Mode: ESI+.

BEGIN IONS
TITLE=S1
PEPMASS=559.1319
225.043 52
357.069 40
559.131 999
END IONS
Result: Likely siloxane background ion. (p = 0.95). Retention 8.9 min.

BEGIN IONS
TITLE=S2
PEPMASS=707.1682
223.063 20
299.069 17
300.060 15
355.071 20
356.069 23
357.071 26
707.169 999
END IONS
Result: Likely siloxane background ion. (p = 0.95). Retention 10.0 min.

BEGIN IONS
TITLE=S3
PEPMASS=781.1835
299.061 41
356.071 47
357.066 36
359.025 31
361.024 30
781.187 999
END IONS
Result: Likely siloxane background ion. This scan alone may not settle the call. (p = 0.92). Retention 10.5 min.

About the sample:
Source given for the study: food metagenome
Mass spectrometer: maXis
This injection: method: C18 reversed-phase UHPLC, maXis Impact, positive mode; extract: ethanol; material: Pu'er tea
Study: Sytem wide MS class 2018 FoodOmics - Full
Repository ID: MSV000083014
